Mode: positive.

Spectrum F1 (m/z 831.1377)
199.024 2
229.049 13 C13H9O4+
230.053 6
251.033 20
252.031 2
269.046 5
405.080 5
423.119 2
427.064 100
428.065 24
429.071 5
Annotation: Tentatively O=C(O)C1OC(Oc2ccc3c(=O)oc4cc(O)ccc4c3c2)C(O)C(O)C1O or a related isomer (C19H16O10, [2M+Na]+). Another ion of the same compound would help confirm this. Observed at 2.5 min.

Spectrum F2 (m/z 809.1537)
141.022 2
159.024 2
229.048 100 C13H9O4+
230.050 20
231.058 3
405.083 24
406.086 7
427.064 3
806.348 3
Annotation: C38H33O20+; most likely C19H16O10 as [2M+H]+. No structure assigned. Another ion of the same compound would help confirm this. Observed at 2.5 min.

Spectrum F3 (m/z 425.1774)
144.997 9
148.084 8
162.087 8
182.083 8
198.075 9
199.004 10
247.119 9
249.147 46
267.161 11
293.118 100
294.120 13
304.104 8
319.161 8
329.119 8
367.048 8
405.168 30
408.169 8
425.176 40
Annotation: Mass differences fit HF to 405.168, C6H8O6 to 249.147. No formula scored well. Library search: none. Observed at 2.3 min.

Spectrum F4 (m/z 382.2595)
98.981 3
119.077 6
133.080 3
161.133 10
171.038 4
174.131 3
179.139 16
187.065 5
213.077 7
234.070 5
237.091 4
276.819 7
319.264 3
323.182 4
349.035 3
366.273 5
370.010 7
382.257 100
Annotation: Mass differences fit C3H9N to 323.182. Low-mass fragments fit 171.038 C6H7N2O4+. No formula scored well. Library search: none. Observed at 3.5 min.

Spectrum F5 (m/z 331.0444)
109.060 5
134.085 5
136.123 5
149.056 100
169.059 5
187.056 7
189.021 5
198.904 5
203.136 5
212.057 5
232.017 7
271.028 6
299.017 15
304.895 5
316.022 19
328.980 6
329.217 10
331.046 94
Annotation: Mass differences fit CH4O to 299.017. Formula candidates: C13H13N2NaO5P+ 0.08. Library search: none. Observed at 2.6 min.

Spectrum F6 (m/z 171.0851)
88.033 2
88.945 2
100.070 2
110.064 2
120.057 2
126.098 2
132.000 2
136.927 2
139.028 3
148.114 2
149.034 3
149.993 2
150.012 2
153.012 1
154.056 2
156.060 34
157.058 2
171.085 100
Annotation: Formula candidates: C9H15OS+ 0.08. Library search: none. Observed at 0.4 min.

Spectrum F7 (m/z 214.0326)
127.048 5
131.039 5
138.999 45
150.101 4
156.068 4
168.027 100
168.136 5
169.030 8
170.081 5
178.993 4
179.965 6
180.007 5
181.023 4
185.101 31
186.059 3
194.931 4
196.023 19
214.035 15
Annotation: Mass differences fit CH2O2 to 168.027, C2H5NO2 to 138.999. No formula scored well. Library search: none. Observed at 0.7 min.

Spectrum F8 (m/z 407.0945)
115.954 5
227.023 6
231.061 100 C11H12NaO4+ (loss of C6H8O6)
232.063 11
249.047 4
290.969 4
306.993 6
330.097 7
337.001 4
340.810 4
346.991 4
380.003 5
383.884 5
384.926 6
407.093 23 precursor
Annotation: C17H20NaO10+; most likely C17H20O10 as [M+Na]+. No structure assigned. Another ion of the same compound would help confirm this. Observed at 1.7 min.

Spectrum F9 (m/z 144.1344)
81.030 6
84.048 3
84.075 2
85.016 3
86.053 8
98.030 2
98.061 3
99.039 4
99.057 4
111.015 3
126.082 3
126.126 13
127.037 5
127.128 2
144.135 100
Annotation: No formula scored well. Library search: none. Observed at 0.5 min.

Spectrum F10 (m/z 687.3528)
83.083 5
137.063 7
199.020 24 C6H8NaO6+
200.032 6
217.028 5
228.907 7
237.116 6
311.114 5 C15H19O7+
318.269 5
337.101 9
339.200 5 C15H31O8+
355.173 100
355.227 5 C23H31O3+
356.176 28
357.178 5
447.098 5
461.104 5
564.814 5
Annotation: Best ion formula, uncertain: C32H56NaO14+. A better scan would help confirm this. Observed at 3.3 min.

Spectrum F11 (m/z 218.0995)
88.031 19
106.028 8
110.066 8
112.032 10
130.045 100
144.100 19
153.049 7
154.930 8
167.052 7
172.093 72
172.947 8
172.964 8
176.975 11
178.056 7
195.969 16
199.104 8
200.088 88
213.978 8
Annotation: Mass differences fit H2O to 200.088, CH2O2 to 172.093, C2H2O3 to 144.100. No formula scored well. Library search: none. Observed at 0.5 min.

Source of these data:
Sample origin: Homo sapiens
MS platform: maXis
Study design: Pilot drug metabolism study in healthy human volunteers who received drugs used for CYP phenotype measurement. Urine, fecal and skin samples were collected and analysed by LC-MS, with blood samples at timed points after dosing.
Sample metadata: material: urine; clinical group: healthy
Title: DrugMetabolism
